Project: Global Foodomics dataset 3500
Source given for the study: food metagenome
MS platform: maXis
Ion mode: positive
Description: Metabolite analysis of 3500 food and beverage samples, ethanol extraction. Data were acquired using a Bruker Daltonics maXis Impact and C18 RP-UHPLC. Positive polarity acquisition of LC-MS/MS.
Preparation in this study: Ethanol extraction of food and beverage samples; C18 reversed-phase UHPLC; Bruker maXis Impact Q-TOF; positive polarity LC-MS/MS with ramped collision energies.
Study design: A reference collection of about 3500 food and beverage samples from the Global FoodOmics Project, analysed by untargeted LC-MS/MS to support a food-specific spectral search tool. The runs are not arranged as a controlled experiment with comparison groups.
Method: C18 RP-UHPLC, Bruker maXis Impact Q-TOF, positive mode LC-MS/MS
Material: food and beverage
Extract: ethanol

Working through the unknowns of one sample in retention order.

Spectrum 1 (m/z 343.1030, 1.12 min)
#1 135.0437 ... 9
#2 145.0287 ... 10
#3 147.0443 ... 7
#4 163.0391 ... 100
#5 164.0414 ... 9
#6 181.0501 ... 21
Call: [M+H]+ of C15H18O9; a weak lead is Caffeic acid hexoside, O=C(C=Cc1ccc(O)c(O)c1)OC1OC(CO)C(O)C(O)C1O or something close to it.
Structure candidates for C15H18O9 [M+H]+, most likely first: Caffeic acid hexoside, O=C(C=Cc1ccc(O)c(O)c1)OC1OC(CO)C(O)C(O)C1O 0.60; Caffeic acid 3-glucoside, O=C(O)C=Cc1ccc(O)c(OC2OC(CO)C(O)C(O)C2O)c1 0.04; not listed 0.36
Fragment ions: 135.0437 = C8H7O2+; 145.0287 = C9H5O2+; 147.0443 = C9H7O2+; 163.0391 = C9H7O3+; 181.0501 = C9H9O4+

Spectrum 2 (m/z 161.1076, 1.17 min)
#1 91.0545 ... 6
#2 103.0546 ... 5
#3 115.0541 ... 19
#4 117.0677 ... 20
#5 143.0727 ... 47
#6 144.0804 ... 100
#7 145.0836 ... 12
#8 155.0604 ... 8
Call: [M+H]+ of C10H12N2, probably Tryptamine, NCCc1c[nH]c2ccccc12.
Structure candidates for C10H12N2 [M+H]+, most likely first: Tryptamine, NCCc1c[nH]c2ccccc12 0.83; not listed 0.17
Fragment ions: 91.0545 = C7H7+ (C3H6N2 lost); 103.0546 = C8H7+ (C2H6N2 lost); 115.0541 = C9H7+ (CH6N2 lost); 143.0727 = C10H9N+•; 144.0804 = C10H10N+ (NH3 lost)

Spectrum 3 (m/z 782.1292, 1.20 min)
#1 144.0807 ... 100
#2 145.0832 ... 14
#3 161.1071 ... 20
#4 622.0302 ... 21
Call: Low-mass fragments fit 161.1071 C10H13N2+, 144.0807 C10H10N+. Formula: undetermined. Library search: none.

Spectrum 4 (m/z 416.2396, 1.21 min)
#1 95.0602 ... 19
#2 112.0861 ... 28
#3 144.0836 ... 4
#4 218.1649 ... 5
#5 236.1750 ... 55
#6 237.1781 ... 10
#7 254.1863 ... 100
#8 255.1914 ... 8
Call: Likely formula C19H33N3O7 ([M+H]+, ion C19H34N3O7+).
Fragment ions: 95.0602 = C5H7N2+; 112.0861 = C5H10N3+; 218.1649 = C13H20N3+; 236.1750 = C13H22N3O+; 254.1863 = C13H24N3O2+

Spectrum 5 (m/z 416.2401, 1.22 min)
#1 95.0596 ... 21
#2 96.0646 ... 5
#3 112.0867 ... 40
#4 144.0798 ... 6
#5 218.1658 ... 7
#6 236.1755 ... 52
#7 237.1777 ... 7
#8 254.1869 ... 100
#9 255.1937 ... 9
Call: Likely formula C19H33N3O7 ([M+H]+, ion C19H34N3O7+).
Fragment ions: 95.0596 = C5H7N2+; 112.0867 = C5H10N3+; 144.0798 = C10H10N+; 218.1658 = C13H20N3+; 236.1755 = C13H22N3O+; 254.1869 = C13H24N3O2+

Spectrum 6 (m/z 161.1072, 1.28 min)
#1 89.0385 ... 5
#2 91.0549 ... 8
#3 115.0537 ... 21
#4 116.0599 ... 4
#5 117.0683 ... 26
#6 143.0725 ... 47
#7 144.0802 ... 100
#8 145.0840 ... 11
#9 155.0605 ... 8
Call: [M+H]+ of C10H12N2, probably Tryptamine, NCCc1c[nH]c2ccccc12. Class: Indoles and derivatives.
Structure candidates for C10H12N2 [M+H]+, most likely first: Tryptamine, NCCc1c[nH]c2ccccc12 0.83; not listed 0.17
Fragment ions: 89.0385 = C7H5+ (C3H8N2 lost); 91.0549 = C7H7+ (C3H6N2 lost); 115.0537 = C9H7+ (CH6N2 lost); 143.0725 = C10H9N+•; 144.0802 = C10H10N+ (NH3 lost)

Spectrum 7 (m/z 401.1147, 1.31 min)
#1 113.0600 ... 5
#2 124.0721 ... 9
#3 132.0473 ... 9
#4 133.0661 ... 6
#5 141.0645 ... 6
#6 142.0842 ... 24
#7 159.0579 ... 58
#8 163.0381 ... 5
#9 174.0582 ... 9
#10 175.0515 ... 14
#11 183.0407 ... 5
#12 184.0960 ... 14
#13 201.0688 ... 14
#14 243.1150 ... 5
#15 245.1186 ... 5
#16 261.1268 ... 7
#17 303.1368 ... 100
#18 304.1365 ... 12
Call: Tentatively S-acetylphosphopantotheine, CC(=O)SCCNC(=O)CCNC(=O)C(O)C(C)(C)COP(=O)(O)O (C13H25N2O8PS, [M+H]+).
Structure candidates for C13H25N2O8PS [M+H]+, most likely first: S-acetylphosphopantotheine, CC(=O)SCCNC(=O)CCNC(=O)C(O)C(C)(C)COP(=O)(O)O 0.67; not listed 0.33
Fragment ions: 113.0600 = C6H9O2+; 132.0473 = C5H10NOS+; 159.0579 = C6H11N2OS+; 163.0381 = C9H7O3+; 174.0582 = C7H12NO2S+; 175.0515 = C7H12O3P+; 184.0960 = C9H14NO3+; 201.0688 = C8H13N2O2S+; 261.1268 = C11H21N2O3S+; 303.1368 = C13H23N2O4S+ (H3PO4 lost)

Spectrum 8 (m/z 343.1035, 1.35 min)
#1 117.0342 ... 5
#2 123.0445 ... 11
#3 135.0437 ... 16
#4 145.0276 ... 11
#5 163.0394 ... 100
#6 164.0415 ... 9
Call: [M+H]+ of C15H18O9; a weak lead is Caffeic acid hexoside, O=C(C=Cc1ccc(O)c(O)c1)OC1OC(CO)C(O)C(O)C1O or something close to it.
Structure candidates for C15H18O9 [M+H]+, most likely first: Caffeic acid hexoside, O=C(C=Cc1ccc(O)c(O)c1)OC1OC(CO)C(O)C(O)C1O 0.60; Caffeic acid 3-glucoside, O=C(O)C=Cc1ccc(O)c(OC2OC(CO)C(O)C(O)C2O)c1 0.04; not listed 0.36
Fragment ions: 117.0342 = C8H5O+; 123.0445 = C7H7O2+; 135.0437 = C8H7O2+; 145.0276 = C9H5O2+; 163.0394 = C9H7O3+

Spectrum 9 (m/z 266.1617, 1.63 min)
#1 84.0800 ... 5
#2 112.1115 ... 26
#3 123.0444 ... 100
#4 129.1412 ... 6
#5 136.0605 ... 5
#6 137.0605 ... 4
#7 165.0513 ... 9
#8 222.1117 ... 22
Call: Low-mass fragments fit 112.1115 C7H14N+, 84.0800 C5H10N+. Formula: undetermined. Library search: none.

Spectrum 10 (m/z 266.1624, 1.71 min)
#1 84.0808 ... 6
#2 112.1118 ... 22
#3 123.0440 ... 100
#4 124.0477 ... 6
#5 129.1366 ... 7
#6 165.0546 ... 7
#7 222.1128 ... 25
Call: Low-mass fragments fit 112.1118 C7H14N+, 84.0808 C5H10N+. Formula: undetermined. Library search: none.

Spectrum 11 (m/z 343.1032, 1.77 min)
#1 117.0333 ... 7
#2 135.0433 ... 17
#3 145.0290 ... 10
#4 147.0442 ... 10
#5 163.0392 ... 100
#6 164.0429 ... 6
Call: [M+H]+ of C15H18O9; a weak lead is Caffeic acid hexoside, O=C(C=Cc1ccc(O)c(O)c1)OC1OC(CO)C(O)C(O)C1O or something close to it.
Structure candidates for C15H18O9 [M+H]+, most likely first: Caffeic acid hexoside, O=C(C=Cc1ccc(O)c(O)c1)OC1OC(CO)C(O)C(O)C1O 0.60; Caffeic acid 3-glucoside, O=C(O)C=Cc1ccc(O)c(OC2OC(CO)C(O)C(O)C2O)c1 0.04; not listed 0.36
Fragment ions: 117.0333 = C8H5O+; 135.0433 = C8H7O2+; 145.0290 = C9H5O2+; 147.0442 = C9H7O2+; 163.0392 = C9H7O3+

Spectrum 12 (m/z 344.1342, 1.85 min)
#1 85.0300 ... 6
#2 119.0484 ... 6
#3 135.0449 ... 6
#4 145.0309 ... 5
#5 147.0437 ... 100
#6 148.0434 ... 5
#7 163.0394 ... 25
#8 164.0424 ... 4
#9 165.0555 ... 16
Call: [M+NH4]+ of C15H18O8; a weak lead is Coumaroyl Hexoside, O=C(C=Cc1ccc(O)cc1)OC1OC(CO)C(O)C(O)C1O or something close to it. Class: Cinnamic acids and derivatives.
Structure candidates for C15H18O8 [M+NH4]+, most likely first: Coumaroyl Hexoside, O=C(C=Cc1ccc(O)cc1)OC1OC(CO)C(O)C(O)C1O 0.56; O=C(C=Cc1ccccc1O)OC1OC(CO)C(O)C(O)C1O 0.05; O=C(C=Cc1ccc(O)cc1)OCC1OC(O)C(O)C(O)C1O 0.04; O=C(O)C=Cc1ccc(OC2OC(CO)C(O)C(O)C2O)cc1 0.04; not listed 0.31
Fragment ions: 119.0484 = C8H7O+; 135.0449 = C8H7O2+; 147.0437 = C9H7O2+; 163.0394 = C9H7O3+

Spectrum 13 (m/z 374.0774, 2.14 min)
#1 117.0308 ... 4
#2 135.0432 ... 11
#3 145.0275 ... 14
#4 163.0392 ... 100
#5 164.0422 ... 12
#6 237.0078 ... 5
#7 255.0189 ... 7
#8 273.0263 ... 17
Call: Formula: undetermined. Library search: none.

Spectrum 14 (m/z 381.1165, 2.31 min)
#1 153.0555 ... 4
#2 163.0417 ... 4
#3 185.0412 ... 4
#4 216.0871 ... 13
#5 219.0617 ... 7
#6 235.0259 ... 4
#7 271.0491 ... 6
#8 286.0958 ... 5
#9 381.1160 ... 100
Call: Ion formula C16H22NaO9+; adduct and structure open. Another ion of the same compound would help confirm this.

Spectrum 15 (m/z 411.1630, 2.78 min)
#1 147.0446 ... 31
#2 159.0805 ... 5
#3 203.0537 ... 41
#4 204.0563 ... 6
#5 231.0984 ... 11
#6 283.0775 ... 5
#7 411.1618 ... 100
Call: Likely formula C18H28O9 ([M+Na]+, ion C18H28NaO9+).
Fragment ions: 147.0446 = C9H7O2+; 159.0805 = C11H11O+; 231.0984 = C12H16NaO3+; 283.0775 = C11H16NaO7+; 411.1618 = precursor

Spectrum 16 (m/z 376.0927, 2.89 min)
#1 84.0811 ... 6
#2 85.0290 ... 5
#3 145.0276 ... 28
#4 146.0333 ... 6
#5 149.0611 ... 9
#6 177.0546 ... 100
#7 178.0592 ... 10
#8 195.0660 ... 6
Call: Candidate ion formulas, none certain: C15H17F3N3O3S+ (score 0.63, explains 87%). Top candidate: [M+H]+ of C15H16F3N3O3S. Assuming C15H17F3N3O3S+: fragment formulas: 149.0611 C6H10FO3+, 145.0276 C9H5O2+, 85.0290 C4H5O2+, 84.0811 C5H10N+. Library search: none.

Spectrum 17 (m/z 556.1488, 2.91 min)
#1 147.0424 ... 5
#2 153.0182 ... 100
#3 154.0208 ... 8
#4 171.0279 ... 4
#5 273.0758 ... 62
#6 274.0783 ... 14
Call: Ion formula probably C24H30NO12S+.
Fragment ions: 153.0182 = C7H5O4+; 171.0279 = C7H7O5+; 273.0758 = C15H13O5+

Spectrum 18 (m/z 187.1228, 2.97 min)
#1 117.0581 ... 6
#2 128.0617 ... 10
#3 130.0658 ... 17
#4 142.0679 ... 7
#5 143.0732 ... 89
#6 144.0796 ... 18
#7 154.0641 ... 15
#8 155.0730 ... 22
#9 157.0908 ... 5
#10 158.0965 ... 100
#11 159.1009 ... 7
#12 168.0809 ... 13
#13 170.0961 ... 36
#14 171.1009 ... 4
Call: Tentatively Tetrahydroharman, CC1NCCc2c1[nH]c1ccccc21 (C12H14N2, [M+H]+).
Structure candidates for C12H14N2 [M+H]+, most likely first: Tetrahydroharman, CC1NCCc2c1[nH]c1ccccc21 0.63; 1-methyl-2,3,4,5-tetrahydro-1H-pyrido[4,3-b]indole, CC1NCCc2[nH]c3ccccc3c21 0.06; not listed 0.31
Fragment ions: 130.0658 = C9H8N+ (C3H7N lost); 143.0732 = C10H9N+•; 155.0730 = C11H9N+•; 158.0965 = C11H12N+ (CH3N lost); 170.0961 = C12H12N+ (NH3 lost)

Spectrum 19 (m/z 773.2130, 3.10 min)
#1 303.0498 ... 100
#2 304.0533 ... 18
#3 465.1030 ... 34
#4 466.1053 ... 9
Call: [M+H]+ of C33H40O21; a weak lead is CC1OC(OCC2OC(Oc3cc(O)c4c(=O)c(OC5OC(CO)C(O)C(O)C5O)c(-c5ccc(O)c(O)c5)oc4c3)C(O)C(O)C2O)C(O)C(O)C1O or something close to it.
Fragment ions: 303.0498 = C15H11O7+; 465.1030 = C21H21O12+

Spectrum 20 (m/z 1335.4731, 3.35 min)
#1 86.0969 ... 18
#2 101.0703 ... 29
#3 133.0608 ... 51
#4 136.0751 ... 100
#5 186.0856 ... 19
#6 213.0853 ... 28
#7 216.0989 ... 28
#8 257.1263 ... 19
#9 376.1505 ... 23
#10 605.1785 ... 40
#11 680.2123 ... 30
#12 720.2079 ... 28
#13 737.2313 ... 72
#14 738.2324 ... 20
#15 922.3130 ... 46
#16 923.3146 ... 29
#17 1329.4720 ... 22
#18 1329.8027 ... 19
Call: Low-mass fragments fit 101.0703 C4H9N2O+, 86.0969 C5H12N+. Possible markers: 86.0969 (leucine or isoleucine immonium). Formula: undetermined. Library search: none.

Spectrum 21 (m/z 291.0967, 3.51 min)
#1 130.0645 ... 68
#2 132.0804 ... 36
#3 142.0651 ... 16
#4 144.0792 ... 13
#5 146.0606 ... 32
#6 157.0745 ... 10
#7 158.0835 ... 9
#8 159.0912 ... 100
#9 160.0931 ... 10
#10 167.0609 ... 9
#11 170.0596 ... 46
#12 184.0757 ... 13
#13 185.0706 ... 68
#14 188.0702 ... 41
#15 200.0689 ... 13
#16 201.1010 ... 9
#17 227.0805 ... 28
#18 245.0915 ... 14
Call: Tentatively Malonyltryptophan, O=C(O)CC(=O)NC(Cc1c[nH]c2ccccc12)C(=O)O (C14H14N2O5, [M+H]+).
Structure candidates for C14H14N2O5 [M+H]+, most likely first: Malonyltryptophan, O=C(O)CC(=O)NC(Cc1c[nH]c2ccccc12)C(=O)O 0.67; not listed 0.33
Fragment ions: 130.0645 = C9H8N+; 132.0804 = C9H10N+; 142.0651 = C10H8N+; 146.0606 = C9H8NO+; 159.0912 = C10H11N2+; 167.0609 = C11H7N2+; 170.0596 = C11H8NO+; 184.0757 = C12H10NO+; 185.0706 = C11H9N2O+; 188.0702 = C11H10NO2+; 227.0805 = C13H11N2O2+ (CH2O2 + H2O lost); 245.0915 = C13H13N2O3+ (CH2O2 lost)

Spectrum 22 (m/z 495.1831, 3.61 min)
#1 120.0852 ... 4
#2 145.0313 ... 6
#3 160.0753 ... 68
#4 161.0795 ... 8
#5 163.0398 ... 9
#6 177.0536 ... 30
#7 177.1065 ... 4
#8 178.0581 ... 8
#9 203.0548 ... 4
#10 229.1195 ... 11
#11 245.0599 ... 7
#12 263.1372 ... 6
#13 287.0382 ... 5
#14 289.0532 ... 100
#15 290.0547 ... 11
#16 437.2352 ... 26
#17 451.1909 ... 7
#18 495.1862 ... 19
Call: Ion formula probably C22H32NaO11+. This scan alone may not settle the call.
Fragment ions: 163.0398 = C9H7O3+; 177.0536 = C10H9O3+; 203.0548 = C8H11O6+; 229.1195 = C13H18NaO2+; 245.0599 = C17H9O2+; 289.0532 = C9H14NaO9+; 495.1862 = precursor

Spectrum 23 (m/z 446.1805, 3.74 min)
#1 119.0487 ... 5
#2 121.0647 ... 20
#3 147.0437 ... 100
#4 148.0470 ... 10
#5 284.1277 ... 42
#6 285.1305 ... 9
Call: [M+H]+ of C23H27NO8; a weak lead is O=C(C=Cc1ccc(OC2OC(CO)C(O)C(O)C2O)cc1)NCCc1ccc(O)cc1 or something close to it.
Structure candidates for C23H27NO8 [M+H]+, most likely first: O=C(C=Cc1ccc(O)cc1)NCCc1ccc(OC2OC(CO)C(O)C(O)C2O)cc1 0.30; O=C(C=Cc1ccc(OC2OC(CO)C(O)C(O)C2O)cc1)NCCc1ccc(O)cc1 0.30; not listed 0.40
Fragment ions: 119.0487 = C8H7O+; 121.0647 = C8H9O+; 147.0437 = C9H7O2+; 284.1277 = C17H18NO3+

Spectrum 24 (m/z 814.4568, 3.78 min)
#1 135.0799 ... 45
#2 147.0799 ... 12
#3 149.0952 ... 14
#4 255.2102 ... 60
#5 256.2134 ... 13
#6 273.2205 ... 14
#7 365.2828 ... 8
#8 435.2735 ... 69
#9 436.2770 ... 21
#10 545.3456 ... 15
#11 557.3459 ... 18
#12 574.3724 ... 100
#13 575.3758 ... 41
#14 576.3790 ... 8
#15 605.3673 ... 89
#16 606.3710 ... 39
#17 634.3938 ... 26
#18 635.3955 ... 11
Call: Precursor loses C6H12O6 to 634.3938. Formula: undetermined. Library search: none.

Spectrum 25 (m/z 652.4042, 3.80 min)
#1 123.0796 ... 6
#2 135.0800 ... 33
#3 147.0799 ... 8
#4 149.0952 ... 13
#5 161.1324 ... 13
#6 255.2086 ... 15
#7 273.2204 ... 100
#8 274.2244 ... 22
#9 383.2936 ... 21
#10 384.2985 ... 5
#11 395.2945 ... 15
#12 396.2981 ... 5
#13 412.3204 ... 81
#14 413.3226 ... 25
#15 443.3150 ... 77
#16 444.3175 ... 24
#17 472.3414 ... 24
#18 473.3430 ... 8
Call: Ion formula probably C35H58NO10+.
Fragment ions: 123.0796 = C8H11O+; 135.0800 = C9H11O+; 147.0799 = C10H11O+; 149.0952 = C10H13O+; 161.1324 = C12H17+; 273.2204 = C19H29O+; 383.2936 = C26H39O2+; 395.2945 = C27H39O2+; 412.3204 = C27H42NO2+; 443.3150 = C28H43O4+; 472.3414 = C29H46NO4+
